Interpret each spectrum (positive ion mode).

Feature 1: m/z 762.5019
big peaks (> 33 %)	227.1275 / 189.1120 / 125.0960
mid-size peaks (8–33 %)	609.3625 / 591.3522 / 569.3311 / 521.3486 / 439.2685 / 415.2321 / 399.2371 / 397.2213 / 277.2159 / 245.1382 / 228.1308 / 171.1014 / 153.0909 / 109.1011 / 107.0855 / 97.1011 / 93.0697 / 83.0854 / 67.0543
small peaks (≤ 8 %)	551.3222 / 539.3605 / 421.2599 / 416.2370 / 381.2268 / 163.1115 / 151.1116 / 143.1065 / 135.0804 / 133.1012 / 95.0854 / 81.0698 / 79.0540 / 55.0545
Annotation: Likely formula C39H68O13 ([M+NH4]+, ion C39H72NO13+). Retention time: 6.2 min.
Fragment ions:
  55.0545 C4H7+
  67.0543 C5H7+
  81.0698 C6H9+
  83.0854 C6H11+
  93.0697 C7H9+
  95.0854 C7H11+
  97.1011 C7H13+
  107.0855 C8H11+
  109.1011 C8H13+
  133.1012 C10H13+
  135.0804 C9H11O+
  143.1065 C8H15O2+
  151.1116 C10H15O+
  153.0909 C9H13O2+
  163.1115 C11H15O+
  171.1014 C9H15O3+
  189.1120 C9H17O4+
  227.1275 C12H19O4+
  245.1382 C12H21O5+
  277.2159 C18H29O2+
  381.2268 C21H33O6+
  397.2213 C21H33O7+
  399.2371 C21H35O7+
  415.2321 C21H35O8+
  439.2685 C24H39O7+

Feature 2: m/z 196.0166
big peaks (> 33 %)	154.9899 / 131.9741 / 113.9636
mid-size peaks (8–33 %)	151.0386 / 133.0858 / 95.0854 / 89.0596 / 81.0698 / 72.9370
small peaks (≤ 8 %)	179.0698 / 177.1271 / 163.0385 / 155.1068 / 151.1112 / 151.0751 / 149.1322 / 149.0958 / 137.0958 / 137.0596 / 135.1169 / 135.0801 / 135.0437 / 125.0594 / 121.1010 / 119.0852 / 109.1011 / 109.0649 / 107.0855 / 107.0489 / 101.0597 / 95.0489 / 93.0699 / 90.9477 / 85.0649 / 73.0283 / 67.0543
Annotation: Likely iron adduct ion: FeC6H10N3O+. Retention time: 6.2 min.

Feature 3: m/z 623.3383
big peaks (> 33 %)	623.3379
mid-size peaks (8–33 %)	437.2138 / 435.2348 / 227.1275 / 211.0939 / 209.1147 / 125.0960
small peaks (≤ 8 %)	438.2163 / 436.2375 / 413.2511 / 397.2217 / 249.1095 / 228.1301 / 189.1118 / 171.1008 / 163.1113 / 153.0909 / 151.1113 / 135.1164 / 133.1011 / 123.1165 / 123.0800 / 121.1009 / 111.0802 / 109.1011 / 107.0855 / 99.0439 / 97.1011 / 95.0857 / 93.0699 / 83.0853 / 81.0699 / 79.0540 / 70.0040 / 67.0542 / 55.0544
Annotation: Likely formula C31H52O11 ([M+Na]+, ion C31H52NaO11+). Retention time: 6.2 min.
Fragment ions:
  55.0544 C4H7+
  67.0542 C5H7+
  79.0540 C6H7+
  81.0699 C6H9+
  83.0853 C6H11+
  93.0699 C7H9+
  95.0857 C7H11+
  97.1011 C7H13+
  99.0439 C5H7O2+
  107.0855 C8H11+
  109.1011 C8H13+
  111.0802 C7H11O+
  123.0800 C8H11O+
  123.1165 C9H15+
  133.1011 C10H13+
  135.1164 C10H15+
  151.1113 C10H15O+
  153.0909 C9H13O2+
  163.1113 C11H15O+
  171.1008 C9H15O3+
  189.1118 C9H17O4+
  209.1147 C10H18NaO3+
  211.0939 C9H16NaO4+
  227.1275 C12H19O4+
  249.1095 C12H18NaO4+
  397.2217 C21H33O7+
  413.2511 C20H38NaO7+
  435.2348 C22H36NaO7+
  437.2138 C21H34NaO8+
  623.3379 C31H52NaO11+ (precursor)

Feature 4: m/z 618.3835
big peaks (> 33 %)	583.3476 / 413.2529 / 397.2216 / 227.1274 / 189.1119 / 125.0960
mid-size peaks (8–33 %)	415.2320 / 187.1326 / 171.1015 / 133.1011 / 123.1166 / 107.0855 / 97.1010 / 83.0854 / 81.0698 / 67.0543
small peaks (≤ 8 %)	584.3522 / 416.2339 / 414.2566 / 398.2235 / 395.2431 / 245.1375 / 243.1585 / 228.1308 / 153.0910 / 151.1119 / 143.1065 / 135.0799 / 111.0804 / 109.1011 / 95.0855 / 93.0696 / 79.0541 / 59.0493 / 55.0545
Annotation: Ion formula probably C31H56NO11+. Retention time: 6.2 min.
Fragment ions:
  55.0545 C4H7+
  59.0493 C3H7O+
  67.0543 C5H7+
  81.0698 C6H9+
  83.0854 C6H11+
  93.0696 C7H9+
  95.0855 C7H11+
  97.1010 C7H13+
  107.0855 C8H11+
  109.1011 C8H13+
  123.1166 C9H15+
  133.1011 C10H13+
  135.0799 C9H11O+
  143.1065 C8H15O2+
  153.0910 C9H13O2+
  171.1015 C9H15O3+
  187.1326 C10H19O3+
  189.1119 C9H17O4+
  227.1274 C12H19O4+
  245.1375 C12H21O5+
  397.2216 C21H33O7+
  413.2529 C22H37O7+
  415.2320 C21H35O8+
  583.3476 C31H51O10+

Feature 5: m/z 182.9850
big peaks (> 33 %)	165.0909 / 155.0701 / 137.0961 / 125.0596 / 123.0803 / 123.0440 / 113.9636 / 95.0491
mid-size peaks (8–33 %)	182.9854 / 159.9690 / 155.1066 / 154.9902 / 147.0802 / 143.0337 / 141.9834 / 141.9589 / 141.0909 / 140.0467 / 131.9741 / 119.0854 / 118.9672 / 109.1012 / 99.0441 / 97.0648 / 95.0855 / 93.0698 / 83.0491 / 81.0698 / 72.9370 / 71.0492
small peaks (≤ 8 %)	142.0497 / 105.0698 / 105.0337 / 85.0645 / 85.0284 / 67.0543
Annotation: Reads as inorganic or metal-containing ion. This scan alone may not settle the call. Retention time: 6.2 min.

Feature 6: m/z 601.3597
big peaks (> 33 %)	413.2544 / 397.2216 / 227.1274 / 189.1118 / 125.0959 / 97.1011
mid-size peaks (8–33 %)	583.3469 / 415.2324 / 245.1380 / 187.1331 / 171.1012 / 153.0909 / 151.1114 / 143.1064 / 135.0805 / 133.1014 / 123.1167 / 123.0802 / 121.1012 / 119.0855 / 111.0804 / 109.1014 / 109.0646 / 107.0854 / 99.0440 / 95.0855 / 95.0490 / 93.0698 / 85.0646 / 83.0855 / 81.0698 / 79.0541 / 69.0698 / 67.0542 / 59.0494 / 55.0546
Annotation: Tentative formulas, best first: C31H53O11+ (score 0.57, explains 100%); C32H49N4O7+ (score 0.36, explains 100%). Assuming C31H53O11+: assigned ions: 583.3469 C31H51O10+, 415.2324 C21H35O8+, 413.2544 C22H37O7+, 397.2216 C21H33O7+, 245.1380 C12H21O5+, 227.1274 C12H19O4+, 189.1118 C9H17O4+, 187.1331 C10H19O3+, 171.1012 C9H15O3+, 153.0909 C9H13O2+, 151.1114 C10H15O+, 143.1064 C8H15O2+, 135.0805 C9H11O+, 133.1014 C10H13+, 123.1167 C9H15+, 123.0802 C8H11O+, 119.0855 C9H11+, 111.0804 C7H11O+, 109.1014 C8H13+, 109.0646 C7H9O+, 107.0854 C8H11+, 99.0440 C5H7O2+, 97.1011 C7H13+, 95.0855 C7H11+, 95.0490 C6H7O+, 93.0698 C7H9+, 85.0646 C5H9O+, 83.0855 C6H11+, 81.0698 C6H9+, 79.0541 C6H7+, 69.0698 C5H9+, 67.0542 C5H7+, 59.0494 C3H7O+, 55.0546 C4H7+. Retention time: 6.2 min.

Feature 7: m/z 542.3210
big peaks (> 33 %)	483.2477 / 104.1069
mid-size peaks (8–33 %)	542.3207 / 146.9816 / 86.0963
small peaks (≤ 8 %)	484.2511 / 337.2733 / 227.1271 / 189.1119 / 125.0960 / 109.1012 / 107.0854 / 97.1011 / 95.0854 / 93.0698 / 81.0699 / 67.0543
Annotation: Likely formula C26H50NO7P ([M+Na]+, ion C26H50NNaO7P+). Retention time: 6.2 min.
Fragment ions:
  81.0699 C6H9+
  86.0963 C5H12N+
  93.0698 C7H9+
  95.0854 C7H11+
  97.1011 C7H13+
  104.1069 C5H14NO+
  107.0854 C8H11+
  109.1012 C8H13+
  146.9816 C2H5NaO4P+
  337.2733 C21H37O3+
  483.2477 C23H41NaO7P+
  542.3207 C26H50NNaO7P+ (precursor)

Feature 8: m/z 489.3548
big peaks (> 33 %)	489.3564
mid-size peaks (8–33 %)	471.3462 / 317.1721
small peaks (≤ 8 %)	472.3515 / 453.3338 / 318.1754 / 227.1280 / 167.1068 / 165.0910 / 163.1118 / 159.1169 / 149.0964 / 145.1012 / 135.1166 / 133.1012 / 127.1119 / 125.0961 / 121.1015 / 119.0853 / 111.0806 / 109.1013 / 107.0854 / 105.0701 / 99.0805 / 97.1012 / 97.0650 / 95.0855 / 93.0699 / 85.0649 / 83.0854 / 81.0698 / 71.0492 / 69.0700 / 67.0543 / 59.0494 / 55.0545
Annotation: Likely formula C28H50O5 ([M+Na]+, ion C28H50NaO5+). Retention time: 6.2 min.
Fragment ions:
  55.0545 C4H7+
  59.0494 C3H7O+
  67.0543 C5H7+
  69.0700 C5H9+
  71.0492 C4H7O+
  81.0698 C6H9+
  83.0854 C6H11+
  85.0649 C5H9O+
  93.0699 C7H9+
  95.0855 C7H11+
  97.0650 C6H9O+
  97.1012 C7H13+
  99.0805 C6H11O+
  105.0701 C8H9+
  107.0854 C8H11+
  109.1013 C8H13+
  111.0806 C7H11O+
  119.0853 C9H11+
  127.1119 C8H15O+
  133.1012 C10H13+
  135.1166 C10H15+
  145.1012 C11H13+
  149.0964 C10H13O+
  159.1169 C12H15+
  163.1118 C11H15O+
  165.0910 C10H13O2+
  167.1068 C10H15O2+
  227.1280 C12H19O4+
  317.1721 C17H26NaO4+
  489.3564 C28H50NaO5+ (precursor)

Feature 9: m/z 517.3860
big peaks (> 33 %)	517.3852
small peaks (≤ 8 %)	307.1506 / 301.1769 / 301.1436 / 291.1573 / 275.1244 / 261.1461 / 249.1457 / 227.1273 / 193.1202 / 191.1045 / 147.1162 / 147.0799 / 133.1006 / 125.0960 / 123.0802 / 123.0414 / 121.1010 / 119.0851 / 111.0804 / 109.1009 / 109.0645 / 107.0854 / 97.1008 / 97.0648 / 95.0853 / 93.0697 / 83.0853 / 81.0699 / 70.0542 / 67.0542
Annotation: Ion formula probably C30H54NaO5+. Retention time: 6.2 min.
Fragment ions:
  67.0542 C5H7+
  81.0699 C6H9+
  83.0853 C6H11+
  93.0697 C7H9+
  95.0853 C7H11+
  97.0648 C6H9O+
  97.1008 C7H13+
  107.0854 C8H11+
  109.0645 C7H9O+
  109.1009 C8H13+
  111.0804 C7H11O+
  119.0851 C9H11+
  123.0414 C5H8NaO2+
  123.0802 C8H11O+
  133.1006 C10H13+
  147.0799 C10H11O+
  147.1162 C11H15+
  191.1045 C10H16NaO2+
  193.1202 C10H18NaO2+
  227.1273 C12H19O4+
  249.1457 C13H22NaO3+
  261.1461 C14H22NaO3+
  275.1244 C14H20NaO4+
  291.1573 C15H24NaO4+
  301.1769 C17H26NaO3+
  307.1506 C15H24NaO5+
  517.3852 C30H54NaO5+ (precursor)

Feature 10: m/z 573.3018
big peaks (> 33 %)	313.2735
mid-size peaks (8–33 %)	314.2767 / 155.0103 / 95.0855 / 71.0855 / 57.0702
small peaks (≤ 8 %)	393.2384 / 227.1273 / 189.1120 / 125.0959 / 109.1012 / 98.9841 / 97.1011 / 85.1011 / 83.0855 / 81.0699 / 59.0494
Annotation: Probably LPI 16:0, C25H49O12P, as [M+H]+. Retention time: 6.3 min.
Fragment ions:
  57.0702 C4H9+
  59.0494 C3H7O+
  71.0855 C5H11+
  81.0699 C6H9+
  83.0855 C6H11+
  85.1011 C6H13+
  95.0855 C7H11+
  97.1011 C7H13+
  98.9841 H4O4P+
  109.1012 C8H13+
  155.0103 C3H8O5P+
  227.1273 C12H19O4+
  313.2735 C19H37O3+

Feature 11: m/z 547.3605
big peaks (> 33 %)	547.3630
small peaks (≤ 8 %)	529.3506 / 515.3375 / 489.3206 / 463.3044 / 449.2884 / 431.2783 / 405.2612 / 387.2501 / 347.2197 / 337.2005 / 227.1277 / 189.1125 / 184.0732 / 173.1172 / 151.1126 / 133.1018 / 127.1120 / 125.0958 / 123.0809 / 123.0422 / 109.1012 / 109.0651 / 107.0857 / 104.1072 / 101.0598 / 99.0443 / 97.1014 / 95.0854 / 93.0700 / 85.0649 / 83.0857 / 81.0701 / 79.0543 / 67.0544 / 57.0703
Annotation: Precursor loses H2O to 529.3506. Low-mass fragments fit 173.1172 C9H17O3+, 127.1120 C8H15O+, 123.0809 C8H11O+, 109.1012 C8H13+, 109.0651 C7H9O+, 107.0857 C8H11+, 104.1072 C5H14NO+, 101.0598 C5H9O2+, 99.0443 C5H7O2+, 97.1014 C7H13+, 95.0854 C7H11+, 93.0700 C7H9+, 85.0649 C5H9O+, 83.0857 C6H11+, 81.0701 C6H9+, 79.0543 C6H7+, 67.0544 C5H7+, 57.0703 C4H9+. Possible markers: 104.1072 (choline). Retention time: 6.3 min.

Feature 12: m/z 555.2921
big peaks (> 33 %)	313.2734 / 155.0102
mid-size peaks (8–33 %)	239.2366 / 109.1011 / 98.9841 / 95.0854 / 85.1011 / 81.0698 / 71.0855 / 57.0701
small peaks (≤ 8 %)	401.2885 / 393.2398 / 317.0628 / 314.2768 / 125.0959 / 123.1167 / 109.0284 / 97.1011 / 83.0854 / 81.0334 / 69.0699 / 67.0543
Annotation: Probably LPI 16:0, C25H49O12P, as [M+H-H2O]+. Retention time: 6.3 min.
Fragment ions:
  57.0701 C4H9+
  67.0543 C5H7+
  69.0699 C5H9+
  71.0855 C5H11+
  81.0698 C6H9+
  83.0854 C6H11+
  85.1011 C6H13+
  95.0854 C7H11+
  97.1011 C7H13+
  98.9841 H4O4P+
  109.0284 C6H5O2+
  109.1011 C8H13+
  123.1167 C9H15+
  155.0102 C3H8O5P+
  239.2366 C16H31O+
  313.2734 C19H37O3+
  317.0628 C9H18O10P+
  393.2398 C19H38O6P+
  401.2885 C22H41O6+

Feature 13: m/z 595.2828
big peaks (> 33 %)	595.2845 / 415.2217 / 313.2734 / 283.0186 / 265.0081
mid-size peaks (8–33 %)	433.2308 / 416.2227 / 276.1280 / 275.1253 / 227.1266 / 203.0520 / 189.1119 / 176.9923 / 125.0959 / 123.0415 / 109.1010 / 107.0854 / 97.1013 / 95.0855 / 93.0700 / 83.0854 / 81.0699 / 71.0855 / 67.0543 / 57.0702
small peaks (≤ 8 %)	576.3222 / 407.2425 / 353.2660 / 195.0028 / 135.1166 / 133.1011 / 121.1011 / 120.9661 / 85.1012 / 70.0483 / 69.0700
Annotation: Probably LPI 16:0, C25H49O12P, as [M+Na]+. Retention time: 6.3 min.
Fragment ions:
  57.0702 C4H9+
  67.0543 C5H7+
  69.0700 C5H9+
  71.0855 C5H11+
  81.0699 C6H9+
  83.0854 C6H11+
  85.1012 C6H13+
  93.0700 C7H9+
  95.0855 C7H11+
  97.1013 C7H13+
  107.0854 C8H11+
  109.1010 C8H13+
  123.0415 C5H8NaO2+
  133.1011 C10H13+
  135.1166 C10H15+
  176.9923 C3H7NaO5P+
  189.1119 C9H17O4+
  195.0028 C3H9NaO6P+
  203.0520 C6H12NaO6+
  227.1266 C12H19O4+
  265.0081 C6H11NaO8P+
  283.0186 C6H13NaO9P+
  313.2734 C19H37O3+
  353.2660 C19H38NaO4+
  407.2425 C23H35O6+
  415.2217 C19H37NaO6P+
  433.2308 C19H39NaO7P+
  595.2845 C25H49NaO12P+ (precursor)

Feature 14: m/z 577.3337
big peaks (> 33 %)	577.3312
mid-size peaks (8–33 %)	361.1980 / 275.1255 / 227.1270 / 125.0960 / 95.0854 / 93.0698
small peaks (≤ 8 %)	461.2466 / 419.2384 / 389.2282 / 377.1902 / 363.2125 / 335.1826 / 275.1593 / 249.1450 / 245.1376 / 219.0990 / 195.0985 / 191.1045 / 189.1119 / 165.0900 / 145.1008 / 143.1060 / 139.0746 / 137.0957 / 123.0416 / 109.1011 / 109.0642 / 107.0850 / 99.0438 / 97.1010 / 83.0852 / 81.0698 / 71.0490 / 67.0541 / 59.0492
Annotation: Likely formula C30H50O9 ([M+Na]+, ion C30H50NaO9+). This scan alone may not settle the call. Retention time: 6.3 min.
Fragment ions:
  59.0492 C3H7O+
  67.0541 C5H7+
  71.0490 C4H7O+
  81.0698 C6H9+
  83.0852 C6H11+
  93.0698 C7H9+
  95.0854 C7H11+
  97.1010 C7H13+
  99.0438 C5H7O2+
  107.0850 C8H11+
  109.0642 C7H9O+
  109.1011 C8H13+
  123.0416 C5H8NaO2+
  137.0957 C9H13O+
  139.0746 C8H11O2+
  143.1060 C8H15O2+
  145.1008 C11H13+
  165.0900 C10H13O2+
  189.1119 C9H17O4+
  191.1045 C10H16NaO2+
  195.0985 C9H16NaO3+
  219.0990 C11H16NaO3+
  227.1270 C12H19O4+
  245.1376 C12H21O5+
  249.1450 C13H22NaO3+
  275.1255 C14H20NaO4+
  335.1826 C17H28NaO5+
  361.1980 C19H30NaO5+
  363.2125 C19H32NaO5+
  389.2282 C21H34NaO5+
  419.2384 C22H36NaO6+
  577.3312 C30H50NaO9+ (precursor)

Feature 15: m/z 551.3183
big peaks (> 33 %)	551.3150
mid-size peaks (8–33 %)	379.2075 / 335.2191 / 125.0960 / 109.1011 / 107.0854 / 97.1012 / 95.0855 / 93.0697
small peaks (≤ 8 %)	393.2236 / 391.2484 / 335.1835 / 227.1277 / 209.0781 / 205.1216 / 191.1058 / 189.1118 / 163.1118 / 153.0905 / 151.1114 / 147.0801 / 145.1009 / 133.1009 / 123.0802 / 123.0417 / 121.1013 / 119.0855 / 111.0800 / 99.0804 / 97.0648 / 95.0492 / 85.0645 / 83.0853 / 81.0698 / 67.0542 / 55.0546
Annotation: Low-mass fragments fit 163.1118 C11H15O+, 151.1114 C10H15O+, 145.1009 C11H13+, 133.1009 C10H13+, 123.0802 C8H11O+, 119.0855 C9H11+, 111.0800 C7H11O+, 109.1011 C8H13+, 107.0854 C8H11+, 99.0804 C6H11O+, 97.1012 C7H13+, 97.0648 C6H9O+, 95.0855 C7H11+, 95.0492 C6H7O+, 93.0697 C7H9+, 85.0645 C5H9O+, 83.0853 C6H11+, 81.0698 C6H9+, 67.0542 C5H7+, 55.0546 C4H7+. Tentative formulas, best first: C28H48NaO9+ (score 0.33, explains 100%). Retention time: 6.3 min.

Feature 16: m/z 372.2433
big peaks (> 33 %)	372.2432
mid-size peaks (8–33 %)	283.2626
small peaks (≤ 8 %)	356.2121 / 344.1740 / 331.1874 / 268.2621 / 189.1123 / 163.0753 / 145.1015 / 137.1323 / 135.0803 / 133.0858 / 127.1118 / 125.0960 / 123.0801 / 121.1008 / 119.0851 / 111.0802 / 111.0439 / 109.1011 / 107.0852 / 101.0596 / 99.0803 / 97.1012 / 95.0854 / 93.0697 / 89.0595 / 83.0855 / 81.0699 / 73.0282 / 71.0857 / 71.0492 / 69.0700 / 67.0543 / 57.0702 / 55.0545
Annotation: Low-mass fragments fit 145.1015 C11H13+, 137.1323 C10H17+, 135.0803 C9H11O+, 133.0858 C6H13O3+, 127.1118 C8H15O+, 123.0801 C8H11O+, 119.0851 C9H11+, 111.0802 C7H11O+, 111.0439 C6H7O2+, 109.1011 C8H13+, 107.0852 C8H11+, 101.0596 C5H9O2+, 99.0803 C6H11O+, 97.1012 C7H13+, 95.0854 C7H11+, 93.0697 C7H9+, 89.0595 C4H9O2+, 83.0855 C6H11+, 81.0699 C6H9+, 73.0282 C3H5O2+, 71.0857 C5H11+, 71.0492 C4H7O+, 69.0700 C5H9+, 67.0543 C5H7+, 57.0702 C4H9+, 55.0545 C4H7+. Possible markers: 89.0595 (polyethylene glycol unit). Retention time: 6.3 min.

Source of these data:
Source given for the study: built environment
Instrument: Q Exactive
This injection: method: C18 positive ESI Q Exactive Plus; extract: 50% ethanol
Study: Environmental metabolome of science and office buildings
Tags: built environment
MassIVE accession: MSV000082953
